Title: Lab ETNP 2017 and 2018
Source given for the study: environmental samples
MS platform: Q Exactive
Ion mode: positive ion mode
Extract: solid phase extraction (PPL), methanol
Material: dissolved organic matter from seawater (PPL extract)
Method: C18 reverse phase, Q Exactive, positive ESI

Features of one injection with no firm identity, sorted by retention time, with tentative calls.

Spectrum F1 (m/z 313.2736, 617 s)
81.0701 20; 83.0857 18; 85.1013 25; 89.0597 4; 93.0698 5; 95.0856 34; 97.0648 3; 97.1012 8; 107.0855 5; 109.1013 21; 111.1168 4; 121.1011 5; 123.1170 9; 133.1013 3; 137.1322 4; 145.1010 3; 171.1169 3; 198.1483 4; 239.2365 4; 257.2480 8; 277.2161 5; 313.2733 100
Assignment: A weak lead: MG 16:0, C19H38O4, [M+H-H2O]+.
Fragment ions: 81.0701 = C6H9+; 83.0857 = C6H11+; 85.1013 = C6H13+; 93.0698 = C7H9+; 95.0856 = C7H11+; 97.0648 = C6H9O+; 97.1012 = C7H13+; 107.0855 = C8H11+; 109.1013 = C8H13+; 111.1168 = C8H15+; 121.1011 = C9H13+; 123.1170 = C9H15+; 133.1013 = C10H13+; 137.1322 = C10H17+; 145.1010 = C11H13+; 239.2365 = C16H31O+ loss of C3H6O2; 257.2480 = C16H33O2+ loss of C3H4O; 313.2733 = precursor

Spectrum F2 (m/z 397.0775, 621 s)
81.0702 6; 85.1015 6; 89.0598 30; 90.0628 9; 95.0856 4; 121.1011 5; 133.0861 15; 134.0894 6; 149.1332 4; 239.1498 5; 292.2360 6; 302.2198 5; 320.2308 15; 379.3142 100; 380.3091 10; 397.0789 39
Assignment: By mass alone: 133.0861 C6H13O3+, 89.0598 C4H9O2+, 85.1015 C6H13+, 81.0702 C6H9+. Possible markers: 133.0861 (polyethylene glycol unit), 89.0598 (polyethylene glycol unit).

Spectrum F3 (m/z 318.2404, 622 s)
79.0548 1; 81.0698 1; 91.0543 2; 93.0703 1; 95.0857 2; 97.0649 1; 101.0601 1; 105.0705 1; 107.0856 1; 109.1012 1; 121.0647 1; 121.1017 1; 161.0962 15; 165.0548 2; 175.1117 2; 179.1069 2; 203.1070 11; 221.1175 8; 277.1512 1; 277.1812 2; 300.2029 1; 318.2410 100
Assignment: Ion formula C18H33NNaO2+; adduct and structure open. Another ion of the same compound would help confirm this.

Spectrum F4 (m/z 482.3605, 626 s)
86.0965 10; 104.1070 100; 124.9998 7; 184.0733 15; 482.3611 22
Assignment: Likely the lipid LPC O-16:0 (C24H52NO6P, [M+H]+).
Fragment ions: 86.0965 = C5H12N+; 104.1070 = C5H14NO+; 124.9998 = C2H6O4P+; 184.0733 = C5H15NO4P+; 482.3611 = precursor

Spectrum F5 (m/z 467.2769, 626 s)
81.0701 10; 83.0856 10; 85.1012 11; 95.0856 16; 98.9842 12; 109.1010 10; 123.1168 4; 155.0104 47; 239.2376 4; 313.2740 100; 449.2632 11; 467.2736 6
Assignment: Best ion formula, uncertain: C22H44O8P+.
Fragment ions: 81.0701 = C6H9+; 83.0856 = C6H11+; 85.1012 = C6H13+; 95.0856 = C7H11+; 98.9842 = H4O4P+; 109.1010 = C8H13+; 123.1168 = C9H15+; 155.0104 = C3H8O5P+; 239.2376 = C16H31O+; 313.2740 = C19H37O3+; 467.2736 = precursor

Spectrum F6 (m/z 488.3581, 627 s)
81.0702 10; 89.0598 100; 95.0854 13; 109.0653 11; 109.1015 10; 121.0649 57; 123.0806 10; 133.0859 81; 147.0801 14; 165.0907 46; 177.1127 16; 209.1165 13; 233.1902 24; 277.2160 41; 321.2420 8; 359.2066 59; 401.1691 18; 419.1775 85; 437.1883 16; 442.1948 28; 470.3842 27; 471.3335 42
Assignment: Likely CC(C)(C)CC(C)(C)c1ccc(OCCOCCOCCOCCOCCOCCO)cc1 (C26H46O7, [M+NH4]+).
Possible structures for C26H46O7 [M+NH4]+ (probability): 72% CC(C)(C)CC(C)(C)c1ccc(OCCOCCOCCOCCOCCOCCO)cc1; 28% not listed
Fragment ions: 81.0702 = C6H9+; 95.0854 = C7H11+; 109.0653 = C7H9O+; 109.1015 = C8H13+; 121.0649 = C8H9O+; 123.0806 = C8H11O+; 147.0801 = C10H11O+; 165.0907 = C10H13O2+; 209.1165 = C12H17O3+; 233.1902 = C16H25O+ from *CCOc1ccc(C(C)(C)CC(C)(C)C)cc1; 359.2066 = C18H31O7+ from *c1ccc(OCCOCCOCCOCCOCCOCCO)cc1

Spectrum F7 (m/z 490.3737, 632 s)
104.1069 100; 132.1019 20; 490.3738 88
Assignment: Likely LDGCC 16:0, CCCCCCCCCCCCCCCC(=O)OCC(O)COC(OCC[N+](C)(C)C)C(=O)[O-] or a close isomer (C26H51NO7, [M+H]+).
Possible structures for C26H51NO7 [M+H]+ (probability): 84% LDGCC 16:0, CCCCCCCCCCCCCCCC(=O)OCC(O)COC(OCC[N+](C)(C)C)C(=O)[O-]; 16% not listed
Fragment ions: 104.1069 = C5H14NO+; 132.1019 = C6H14NO2+; 490.3738 = precursor

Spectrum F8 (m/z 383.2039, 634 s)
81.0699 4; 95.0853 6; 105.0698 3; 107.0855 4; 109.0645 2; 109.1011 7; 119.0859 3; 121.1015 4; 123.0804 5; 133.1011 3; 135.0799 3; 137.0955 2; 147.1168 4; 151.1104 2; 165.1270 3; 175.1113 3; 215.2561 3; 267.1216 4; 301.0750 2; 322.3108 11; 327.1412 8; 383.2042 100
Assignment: Best ion formula, uncertain: C18H32NaO7+. This scan alone may not settle the call.
Fragment ions: 81.0699 = C6H9+; 95.0853 = C7H11+; 105.0698 = C8H9+; 107.0855 = C8H11+; 109.0645 = C7H9O+; 109.1011 = C8H13+; 119.0859 = C9H11+; 121.1015 = C9H13+; 123.0804 = C8H11O+; 133.1011 = C10H13+; 135.0799 = C9H11O+; 137.0955 = C9H13O+; 147.1168 = C11H15+; 151.1104 = C8H16NaO+; 165.1270 = C11H17O+; 175.1113 = C12H15O+; 327.1412 = C14H24NaO7+ loss of C4H8; 383.2042 = precursor
